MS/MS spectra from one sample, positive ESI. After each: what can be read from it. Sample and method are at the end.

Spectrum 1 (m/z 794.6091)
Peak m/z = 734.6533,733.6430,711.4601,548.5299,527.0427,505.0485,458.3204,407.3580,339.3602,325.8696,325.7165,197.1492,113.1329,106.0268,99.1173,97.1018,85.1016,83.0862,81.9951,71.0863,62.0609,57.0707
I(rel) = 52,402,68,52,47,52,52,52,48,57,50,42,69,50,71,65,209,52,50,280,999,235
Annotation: Fragments with one fitting formula: 113.1329 C8H17+, 99.1173 C7H15+, 97.1018 C7H13+, 85.1016 C6H13+, 83.0862 C6H11+, 71.0863 C5H11+. Retention time: 26.4 min.

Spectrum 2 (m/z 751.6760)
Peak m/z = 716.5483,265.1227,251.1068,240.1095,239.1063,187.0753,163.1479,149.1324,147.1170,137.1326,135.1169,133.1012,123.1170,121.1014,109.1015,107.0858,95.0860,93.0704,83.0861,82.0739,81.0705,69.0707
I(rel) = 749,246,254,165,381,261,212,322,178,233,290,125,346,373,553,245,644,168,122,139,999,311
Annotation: Fragments with one fitting formula: 147.1170 C11H15+, 137.1326 C10H17+, 135.1169 C10H15+, 133.1012 C10H13+, 123.1170 C9H15+, 121.1014 C9H13+, 109.1015 C8H13+, 107.0858 C8H11+, 95.0860 C7H11+, 93.0704 C7H9+, 83.0861 C6H11+, 81.0705 C6H9+, 69.0707 C5H9+. Retention time: 26.4 min.

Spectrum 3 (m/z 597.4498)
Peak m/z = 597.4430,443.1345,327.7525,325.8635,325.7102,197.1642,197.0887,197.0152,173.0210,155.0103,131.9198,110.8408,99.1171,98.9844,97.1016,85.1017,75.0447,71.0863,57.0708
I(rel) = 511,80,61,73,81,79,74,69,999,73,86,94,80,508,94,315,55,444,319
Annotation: Fragments with one fitting formula: 99.1171 C7H15+, 97.1016 C7H13+, 85.1017 C6H13+, 75.0447 C3H7O2+, 71.0863 C5H11+. Retention time: 26.5 min.

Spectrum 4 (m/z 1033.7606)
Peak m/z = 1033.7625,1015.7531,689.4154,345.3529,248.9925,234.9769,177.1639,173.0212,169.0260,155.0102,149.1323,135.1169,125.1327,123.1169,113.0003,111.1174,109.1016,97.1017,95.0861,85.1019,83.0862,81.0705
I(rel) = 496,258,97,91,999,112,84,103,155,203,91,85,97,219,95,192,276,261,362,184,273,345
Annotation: Mass differences fit H2O to 1015.7531. Fragments with one fitting formula: 135.1169 C10H15+, 125.1327 C9H17+, 123.1169 C9H15+, 111.1174 C8H15+, 109.1016 C8H13+, 97.1017 C7H13+, 95.0861 C7H11+, 85.1019 C6H13+, 83.0862 C6H11+, 81.0705 C6H9+. Retention time: 26.9 min.

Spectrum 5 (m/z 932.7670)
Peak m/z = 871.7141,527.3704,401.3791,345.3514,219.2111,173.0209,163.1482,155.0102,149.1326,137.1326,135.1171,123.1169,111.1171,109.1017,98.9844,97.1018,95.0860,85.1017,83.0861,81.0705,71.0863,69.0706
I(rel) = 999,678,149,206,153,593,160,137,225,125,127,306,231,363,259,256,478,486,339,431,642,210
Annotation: Fragments with one fitting formula: 149.1326 C11H17+, 137.1326 C10H17+, 135.1171 C10H15+, 123.1169 C9H15+, 111.1171 C8H15+, 109.1017 C8H13+, 97.1018 C7H13+, 95.0860 C7H11+, 85.1017 C6H13+, 83.0861 C6H11+, 81.0705 C6H9+, 71.0863 C5H11+, 69.0706 C5H9+. Retention time: 25.9 min.

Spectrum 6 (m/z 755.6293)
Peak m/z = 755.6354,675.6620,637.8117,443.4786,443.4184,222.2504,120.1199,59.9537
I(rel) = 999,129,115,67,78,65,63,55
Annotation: Ion formula C43H89NaO6P+; adduct and structure open. This ion alone may not settle the call. Retention time: 26.7 min.

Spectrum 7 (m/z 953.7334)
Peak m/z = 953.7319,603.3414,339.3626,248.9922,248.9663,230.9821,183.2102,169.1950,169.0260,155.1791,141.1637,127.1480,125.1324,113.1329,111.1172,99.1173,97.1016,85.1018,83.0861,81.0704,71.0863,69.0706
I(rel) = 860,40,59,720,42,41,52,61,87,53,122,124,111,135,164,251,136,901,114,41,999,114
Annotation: Fragments with one fitting formula: 113.1329 C8H17+, 111.1172 C8H15+, 99.1173 C7H15+, 97.1016 C7H13+, 85.1018 C6H13+, 83.0861 C6H11+, 71.0863 C5H11+, 69.0706 C5H9+. Retention time: 27.2 min.

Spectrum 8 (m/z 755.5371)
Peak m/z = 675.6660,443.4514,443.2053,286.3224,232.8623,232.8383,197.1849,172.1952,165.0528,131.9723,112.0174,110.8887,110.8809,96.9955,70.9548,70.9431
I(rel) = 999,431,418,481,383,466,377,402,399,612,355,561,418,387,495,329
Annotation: Tentative composition C51H72NaO3+. This ion alone may not settle the call. Retention time: 26.3 min.

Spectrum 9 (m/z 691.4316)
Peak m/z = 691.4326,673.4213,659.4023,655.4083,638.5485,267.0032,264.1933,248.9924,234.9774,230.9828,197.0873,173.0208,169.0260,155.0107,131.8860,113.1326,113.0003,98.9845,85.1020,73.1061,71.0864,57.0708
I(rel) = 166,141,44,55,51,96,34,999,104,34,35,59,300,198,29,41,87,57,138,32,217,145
assignment = C32H69O11P2+ (precursor),C32H67O10P2+ (loss of H2O),-,-,-,C4H13O9P2+,-,-,C3H9O8P2+,-,-,C3H10O6P+,C4H10O5P+,C3H8O5P+,-,C8H17+,CH6O4P+,H4O4P+,C6H13+,-,C5H11+,C4H9+
Annotation: Tentative composition C32H69O11P2+. Confidence 0.58. Retention time: 26.1 min.
Ranked candidates for C32H68O11P2 [M+H]+: COP(=O)(O)OCC(O)COP(=O)(O)OCC(COCCC(C)CCCC(C)CCCC(C)C)OCCC(C)CCCC(C)C (in silico), p=12%; not listed, p=88%

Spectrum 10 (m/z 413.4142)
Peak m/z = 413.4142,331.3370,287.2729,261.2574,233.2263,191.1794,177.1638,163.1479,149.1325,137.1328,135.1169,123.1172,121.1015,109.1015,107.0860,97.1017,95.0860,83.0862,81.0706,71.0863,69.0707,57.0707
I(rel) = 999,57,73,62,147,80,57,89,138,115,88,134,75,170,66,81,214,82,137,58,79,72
assignment = C30H53+ (precursor),C24H43+ (loss of C6H10),-,-,-,C14H23+,C13H21+,C12H19+,C11H17+,C10H17+,C10H15+,C9H15+,C9H13+,C8H13+,C8H11+,C7H13+,C7H11+,C6H11+,C6H9+,C5H11+,C5H9+,C4H9+
Annotation: Tentative composition C30H53+. Confidence 0.59. Retention time: 26.5 min.

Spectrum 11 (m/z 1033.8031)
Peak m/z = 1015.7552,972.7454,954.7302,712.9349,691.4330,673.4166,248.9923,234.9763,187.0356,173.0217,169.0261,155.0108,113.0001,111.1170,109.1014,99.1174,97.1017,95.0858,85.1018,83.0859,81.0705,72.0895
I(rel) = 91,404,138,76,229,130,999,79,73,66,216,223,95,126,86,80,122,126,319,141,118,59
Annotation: Fragments with one fitting formula: 111.1170 C8H15+, 109.1014 C8H13+, 99.1174 C7H15+, 97.1017 C7H13+, 95.0858 C7H11+, 85.1018 C6H13+, 83.0859 C6H11+, 81.0705 C6H9+. Retention time: 27.3 min.

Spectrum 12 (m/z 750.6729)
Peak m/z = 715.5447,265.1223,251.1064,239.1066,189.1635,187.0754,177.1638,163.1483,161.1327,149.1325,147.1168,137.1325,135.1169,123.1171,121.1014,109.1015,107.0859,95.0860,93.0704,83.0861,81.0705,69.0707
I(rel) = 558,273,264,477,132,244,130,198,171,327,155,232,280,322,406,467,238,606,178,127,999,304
assignment = -,-,-,-,-,-,C13H21+,C12H19+,C12H17+,C11H17+,C11H15+,C10H17+,C10H15+,C9H15+,C9H13+,C8H13+,C8H11+,C7H11+,C7H9+,C6H11+,C6H9+,C5H9+
Annotation: Tentative composition C43H93NO6P+. This ion alone may not settle the call. Confidence 0.87. Retention time: 26.3 min.

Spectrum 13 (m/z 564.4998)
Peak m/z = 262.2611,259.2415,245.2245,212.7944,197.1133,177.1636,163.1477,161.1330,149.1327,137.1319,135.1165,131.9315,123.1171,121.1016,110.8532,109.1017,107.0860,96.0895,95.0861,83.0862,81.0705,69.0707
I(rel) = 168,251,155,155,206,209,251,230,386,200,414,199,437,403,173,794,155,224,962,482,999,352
assignment = -,-,-,-,-,C13H21+,-,C12H17+,C11H17+,-,C10H15+,-,C9H15+,C9H13+,-,C8H13+,C8H11+,-,C7H11+,C6H11+,C6H9+,C5H9+
Annotation: Tentative composition C35H66NO4+. Confidence 0.57. Retention time: 26.1 min.

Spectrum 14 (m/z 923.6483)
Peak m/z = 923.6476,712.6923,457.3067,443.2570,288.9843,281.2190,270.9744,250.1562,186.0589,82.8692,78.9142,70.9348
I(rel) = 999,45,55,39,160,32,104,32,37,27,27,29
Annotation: Tentative composition C47H98NaO11P2+. This ion alone may not settle the call. Retention time: 26.1 min.

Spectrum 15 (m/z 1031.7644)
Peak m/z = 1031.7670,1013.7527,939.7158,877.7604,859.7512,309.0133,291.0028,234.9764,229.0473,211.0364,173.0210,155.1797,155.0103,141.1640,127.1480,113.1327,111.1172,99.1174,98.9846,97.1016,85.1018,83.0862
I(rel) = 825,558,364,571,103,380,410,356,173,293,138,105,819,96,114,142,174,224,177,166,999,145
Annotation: Fragments with one fitting formula: 155.1797 C11H23+, 141.1640 C10H21+, 113.1327 C8H17+, 111.1172 C8H15+, 99.1174 C7H15+, 97.1016 C7H13+, 85.1018 C6H13+, 83.0862 C6H11+. Retention time: 27.1 min.

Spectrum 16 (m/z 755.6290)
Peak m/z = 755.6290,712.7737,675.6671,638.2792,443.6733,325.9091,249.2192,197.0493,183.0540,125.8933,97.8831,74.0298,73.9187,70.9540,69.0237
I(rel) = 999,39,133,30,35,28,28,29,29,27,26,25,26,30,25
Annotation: Ion formula C43H89NaO6P+; adduct and structure open. This ion alone may not settle the call. Retention time: 26.3 min.

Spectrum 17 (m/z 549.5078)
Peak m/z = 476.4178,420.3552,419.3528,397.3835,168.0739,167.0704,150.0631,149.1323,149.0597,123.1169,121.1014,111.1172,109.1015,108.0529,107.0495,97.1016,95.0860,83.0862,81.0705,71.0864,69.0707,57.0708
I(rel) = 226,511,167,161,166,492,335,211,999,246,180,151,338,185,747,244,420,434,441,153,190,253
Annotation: Fragments with one fitting formula: 123.1169 C9H15+, 121.1014 C9H13+, 111.1172 C8H15+, 109.1015 C8H13+, 107.0495 C7H7O+, 97.1016 C7H13+, 95.0860 C7H11+, 83.0862 C6H11+, 81.0705 C6H9+, 71.0864 C5H11+, 69.0707 C5H9+. Retention time: 26.5 min.

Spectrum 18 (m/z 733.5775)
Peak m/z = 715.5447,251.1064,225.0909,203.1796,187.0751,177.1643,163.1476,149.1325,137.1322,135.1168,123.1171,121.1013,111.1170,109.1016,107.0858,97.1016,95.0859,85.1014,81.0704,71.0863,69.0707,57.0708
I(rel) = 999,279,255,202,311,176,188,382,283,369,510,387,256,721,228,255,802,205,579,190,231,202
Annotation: Fragments with one fitting formula: 149.1325 C11H17+, 123.1171 C9H15+, 121.1013 C9H13+, 111.1170 C8H15+, 109.1016 C8H13+, 107.0858 C8H11+, 97.1016 C7H13+, 95.0859 C7H11+, 85.1014 C6H13+, 81.0704 C6H9+, 71.0863 C5H11+, 69.0707 C5H9+. Retention time: 25.9 min.

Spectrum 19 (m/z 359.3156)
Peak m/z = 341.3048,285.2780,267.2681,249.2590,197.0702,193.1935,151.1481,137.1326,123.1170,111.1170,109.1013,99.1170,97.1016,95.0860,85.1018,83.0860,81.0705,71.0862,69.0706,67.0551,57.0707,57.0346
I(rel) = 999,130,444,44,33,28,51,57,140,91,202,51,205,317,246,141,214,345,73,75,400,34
assignment = -,-,-,C18H33+,-,-,C11H19+,C10H17+,C9H15+,C8H15+,C8H13+,C7H15+,C7H13+,C7H11+,C6H13+,C6H11+,C6H9+,C5H11+,C5H9+,C5H7+,C4H9+,-
Annotation: Probably MG 18:0, C21H42O4, as [M+H]+. Confidence 0.75. Retention time: 26.5 min.

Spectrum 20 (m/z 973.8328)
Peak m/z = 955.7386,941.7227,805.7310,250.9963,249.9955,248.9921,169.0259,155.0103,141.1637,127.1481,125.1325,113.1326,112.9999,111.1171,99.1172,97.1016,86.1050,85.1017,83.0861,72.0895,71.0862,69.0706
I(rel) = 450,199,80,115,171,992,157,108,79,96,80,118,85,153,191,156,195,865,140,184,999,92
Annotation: Fragments with one fitting formula: 127.1481 C9H19+, 125.1325 C9H17+, 113.1326 C8H17+, 111.1171 C8H15+, 99.1172 C7H15+, 97.1016 C7H13+, 85.1017 C6H13+, 83.0861 C6H11+, 71.0862 C5H11+, 69.0706 C5H9+. Retention time: 27.3 min.

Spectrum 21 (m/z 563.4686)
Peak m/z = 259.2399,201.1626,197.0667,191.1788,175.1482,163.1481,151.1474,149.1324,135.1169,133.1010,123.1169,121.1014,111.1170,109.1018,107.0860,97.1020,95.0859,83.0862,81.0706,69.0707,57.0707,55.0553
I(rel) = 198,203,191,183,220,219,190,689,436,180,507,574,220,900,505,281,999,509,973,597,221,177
assignment = -,-,-,-,C13H19+,C12H19+,-,C11H17+,C10H15+,C10H13+,C9H15+,C9H13+,C8H15+,C8H13+,C8H11+,C7H13+,C7H11+,C6H11+,C6H9+,C5H9+,C4H9+,C4H7+
Annotation: Tentative composition C35H63O5+. Confidence 0.79. Retention time: 26.3 min.

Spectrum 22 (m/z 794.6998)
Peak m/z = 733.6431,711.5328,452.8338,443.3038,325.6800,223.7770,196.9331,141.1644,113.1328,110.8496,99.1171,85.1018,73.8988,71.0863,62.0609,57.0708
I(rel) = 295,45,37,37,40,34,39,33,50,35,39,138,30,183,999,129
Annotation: Fragments with one fitting formula: 113.1328 C8H17+, 85.1018 C6H13+, 71.0863 C5H11+. Retention time: 26.4 min.

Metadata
Source: Natronolimnobius baerhuensis
Acquired on: Q Exactive
Material: archaeal cells, intact polar lipids
Strain: JCM 12253
Project: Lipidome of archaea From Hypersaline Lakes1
